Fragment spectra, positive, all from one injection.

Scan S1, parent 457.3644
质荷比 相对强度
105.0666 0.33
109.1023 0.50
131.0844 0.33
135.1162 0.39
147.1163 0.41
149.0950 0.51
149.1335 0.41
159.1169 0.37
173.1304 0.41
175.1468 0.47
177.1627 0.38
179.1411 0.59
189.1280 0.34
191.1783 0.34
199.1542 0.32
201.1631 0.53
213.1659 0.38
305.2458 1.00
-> Ion formula probably C30H49O3+. Elutes at 490 s.

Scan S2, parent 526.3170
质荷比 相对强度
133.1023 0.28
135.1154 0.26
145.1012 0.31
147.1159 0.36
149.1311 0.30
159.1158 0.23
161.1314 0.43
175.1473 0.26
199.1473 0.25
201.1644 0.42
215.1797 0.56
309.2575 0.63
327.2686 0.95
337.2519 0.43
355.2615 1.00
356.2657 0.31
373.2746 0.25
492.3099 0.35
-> Formula candidates: C31H44NO6+ (91% of fragment height). If C31H44NO6+: main product ions: 373.2746 C24H37O3+, 355.2615 C24H35O2+, 337.2519 C24H33O+, 327.2686 C23H35O+, 309.2575 C23H33+, 215.1797 C16H23+, 201.1644 C15H21+, 199.1473 C15H19+, 175.1473 C13H19+, 161.1314 C12H17+, 159.1158 C12H15+, 149.1311 C11H17+, 147.1159 C11H15+, 145.1012 C11H13+, 135.1154 C10H15+. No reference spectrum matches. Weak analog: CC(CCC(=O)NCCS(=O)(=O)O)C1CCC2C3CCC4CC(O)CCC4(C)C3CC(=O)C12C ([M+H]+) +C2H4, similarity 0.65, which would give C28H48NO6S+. Elutes at 482 s.

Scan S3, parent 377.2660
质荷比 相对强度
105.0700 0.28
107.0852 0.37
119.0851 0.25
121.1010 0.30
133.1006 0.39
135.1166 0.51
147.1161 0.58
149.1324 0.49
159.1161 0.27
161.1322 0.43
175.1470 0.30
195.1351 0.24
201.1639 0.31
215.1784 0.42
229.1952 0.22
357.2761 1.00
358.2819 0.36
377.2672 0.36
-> Ion formula probably C23H37O4+. Confidence 0.79. Elutes at 507 s.
Assigned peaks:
- 105.0700 C8H9+
- 107.0852 C8H11+
- 119.0851 C9H11+
- 121.1010 C9H13+
- 133.1006 C10H13+
- 135.1166 C10H15+
- 147.1161 C11H15+
- 149.1324 C11H17+
- 159.1161 C12H15+
- 161.1322 C12H17+
- 175.1470 C13H19+
- 201.1639 C15H21+
- 215.1784 C16H23+
- 229.1952 C17H25+
- 377.2672 precursor

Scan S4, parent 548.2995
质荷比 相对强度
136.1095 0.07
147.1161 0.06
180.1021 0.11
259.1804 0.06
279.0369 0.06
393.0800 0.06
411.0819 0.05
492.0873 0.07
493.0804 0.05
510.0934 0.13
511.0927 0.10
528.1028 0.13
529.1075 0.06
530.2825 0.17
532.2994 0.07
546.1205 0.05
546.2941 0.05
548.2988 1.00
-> By mass alone: 147.1161 C11H15+. Formula: undetermined. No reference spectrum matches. Elutes at 501 s.

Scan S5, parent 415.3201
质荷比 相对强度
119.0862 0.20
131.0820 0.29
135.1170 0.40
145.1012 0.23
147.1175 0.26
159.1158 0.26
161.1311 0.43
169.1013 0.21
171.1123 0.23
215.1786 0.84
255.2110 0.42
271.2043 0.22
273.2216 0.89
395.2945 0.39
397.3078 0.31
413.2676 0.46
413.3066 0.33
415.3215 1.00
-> Likely formula C27H42O3 ([M+H]+, ion C27H43O3+). Confidence 0.72. Elutes at 480 s.
Assigned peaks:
- 119.0862 C9H11+
- 135.1170 C10H15+
- 145.1012 C11H13+
- 147.1175 C11H15+
- 159.1158 C12H15+
- 161.1311 C12H17+
- 169.1013 C13H13+
- 215.1786 C16H23+
- 255.2110 C19H27+
- 271.2043 C19H27O+
- 273.2216 C19H29O+
- 397.3078 C27H41O2+ (loss of H2O)
- 415.3215 precursor
Candidates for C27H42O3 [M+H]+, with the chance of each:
- 9% C=C1C2C(CC3C4CCC5CC(O)CCC5(C)C4CCC32C)OC12CCC(C)CO2
- 9% CC1COC23OC4CC5C6CCC7CC(O)CCC7(C)C6CCC5(C)C4C2(C)C3C1
- 82% something else

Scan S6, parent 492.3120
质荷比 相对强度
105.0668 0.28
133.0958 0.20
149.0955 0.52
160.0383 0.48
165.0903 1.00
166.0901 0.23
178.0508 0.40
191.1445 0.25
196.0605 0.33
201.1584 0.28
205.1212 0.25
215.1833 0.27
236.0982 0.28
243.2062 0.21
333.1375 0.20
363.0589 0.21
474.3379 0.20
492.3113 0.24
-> By mass alone: 133.0958 C5H13N2O2+. Formula: undetermined. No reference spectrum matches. Elutes at 493 s.

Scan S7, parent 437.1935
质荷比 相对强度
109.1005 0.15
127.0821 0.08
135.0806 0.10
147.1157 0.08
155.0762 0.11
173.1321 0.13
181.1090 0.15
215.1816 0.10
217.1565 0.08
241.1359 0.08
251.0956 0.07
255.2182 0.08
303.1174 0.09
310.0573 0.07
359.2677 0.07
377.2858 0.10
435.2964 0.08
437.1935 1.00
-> Ion formula probably C24H30NaO6+. This scan alone may not settle the call. Elutes at 486 s.

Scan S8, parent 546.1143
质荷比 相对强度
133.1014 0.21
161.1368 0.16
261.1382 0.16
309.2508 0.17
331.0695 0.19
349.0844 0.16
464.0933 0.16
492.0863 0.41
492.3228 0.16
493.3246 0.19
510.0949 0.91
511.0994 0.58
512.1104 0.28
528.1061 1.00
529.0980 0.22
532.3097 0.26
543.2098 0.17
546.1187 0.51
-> Losses from the precursor: 2 H2O to 510.0949. By mass alone: 133.1014 C10H13+. Formula candidates: C28H24N3O5S2+ (74% of fragment height). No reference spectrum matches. Elutes at 497 s.

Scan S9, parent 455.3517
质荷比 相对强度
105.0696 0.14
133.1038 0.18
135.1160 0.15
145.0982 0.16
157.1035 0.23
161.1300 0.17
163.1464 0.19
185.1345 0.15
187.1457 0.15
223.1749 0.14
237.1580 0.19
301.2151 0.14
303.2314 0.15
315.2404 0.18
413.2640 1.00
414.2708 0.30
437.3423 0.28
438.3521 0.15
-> The ion is C30H47O3+. Much of the strong signal is not assigned to this ion. Elutes at 478 s.

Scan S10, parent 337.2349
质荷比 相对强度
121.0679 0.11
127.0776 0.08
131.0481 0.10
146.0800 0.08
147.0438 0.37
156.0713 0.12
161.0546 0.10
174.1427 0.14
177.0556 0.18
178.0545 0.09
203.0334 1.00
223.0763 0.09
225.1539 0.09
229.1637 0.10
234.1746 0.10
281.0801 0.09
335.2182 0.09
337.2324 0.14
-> Ion formula probably C20H33O4+. This scan alone may not settle the call. Much of the strong signal is not assigned to this ion. Elutes at 492 s.

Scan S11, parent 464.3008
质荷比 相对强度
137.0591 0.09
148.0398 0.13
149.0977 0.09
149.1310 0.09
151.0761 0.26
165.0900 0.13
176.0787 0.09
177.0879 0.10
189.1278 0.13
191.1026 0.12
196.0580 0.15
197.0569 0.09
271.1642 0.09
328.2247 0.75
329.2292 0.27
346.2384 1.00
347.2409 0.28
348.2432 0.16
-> Ion formula probably C26H42NO6+. Confidence 0.61. Elutes at 495 s.
Assigned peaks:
- 137.0591 C8H9O2+
- 148.0398 C8H6NO2+
- 149.1310 C11H17+
- 151.0761 C9H11O2+
- 165.0900 C10H13O2+
- 189.1278 C13H17O+
- 328.2247 C21H30NO2+
- 346.2384 C21H32NO3+

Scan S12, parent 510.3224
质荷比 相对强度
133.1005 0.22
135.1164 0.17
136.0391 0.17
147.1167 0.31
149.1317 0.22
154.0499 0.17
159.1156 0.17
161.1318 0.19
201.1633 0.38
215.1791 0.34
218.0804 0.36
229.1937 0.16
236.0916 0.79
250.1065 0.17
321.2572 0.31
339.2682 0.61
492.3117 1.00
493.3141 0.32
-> Ion formula probably C31H44NO5+. Confidence 0.70. Elutes at 491 s.
Assigned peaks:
- 133.1005 C10H13+
- 135.1164 C10H15+
- 136.0391 C7H6NO2+
- 147.1167 C11H15+
- 149.1317 C11H17+
- 154.0499 C7H8NO3+
- 159.1156 C12H15+
- 161.1318 C12H17+
- 201.1633 C15H21+
- 215.1791 C16H23+
- 218.0804 C12H12NO3+
- 229.1937 C17H25+
- 236.0916 C12H14NO4+
- 250.1065 C13H16NO4+
- 321.2572 C24H33+
- 339.2682 C24H35O+
- 492.3117 C31H42NO4+ (loss of H2O)

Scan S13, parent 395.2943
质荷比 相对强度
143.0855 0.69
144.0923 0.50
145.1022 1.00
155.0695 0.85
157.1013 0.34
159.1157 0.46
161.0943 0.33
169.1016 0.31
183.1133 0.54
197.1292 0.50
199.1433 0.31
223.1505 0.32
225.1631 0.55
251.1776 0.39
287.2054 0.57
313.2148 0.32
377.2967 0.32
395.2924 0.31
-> Ion formula probably C27H39O2+. Much of the strong signal is not assigned to this ion. Elutes at 480 s.

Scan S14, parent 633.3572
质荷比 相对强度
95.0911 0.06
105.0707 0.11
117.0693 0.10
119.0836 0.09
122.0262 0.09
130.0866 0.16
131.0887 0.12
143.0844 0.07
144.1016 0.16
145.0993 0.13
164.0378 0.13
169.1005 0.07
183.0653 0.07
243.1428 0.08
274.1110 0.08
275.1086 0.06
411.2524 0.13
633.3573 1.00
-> By mass alone: 169.1005 C13H13+, 117.0693 C9H9+, 105.0707 C8H9+. Formula: undetermined. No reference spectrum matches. Elutes at 489 s.

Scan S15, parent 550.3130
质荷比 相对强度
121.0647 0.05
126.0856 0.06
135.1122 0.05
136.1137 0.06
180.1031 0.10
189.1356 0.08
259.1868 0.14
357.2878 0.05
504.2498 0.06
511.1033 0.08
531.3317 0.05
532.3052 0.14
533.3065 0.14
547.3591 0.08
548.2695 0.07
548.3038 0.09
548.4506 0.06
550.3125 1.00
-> The ion is C31H45NNaO6+. This ion alone may not settle the call. Elutes at 496 s.

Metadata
The study covers: Homo sapiens, Rattus norvegicus
Acquired on: maXis
Preparation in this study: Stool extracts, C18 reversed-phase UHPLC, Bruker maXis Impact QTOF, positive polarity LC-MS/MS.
Material: stool
Method: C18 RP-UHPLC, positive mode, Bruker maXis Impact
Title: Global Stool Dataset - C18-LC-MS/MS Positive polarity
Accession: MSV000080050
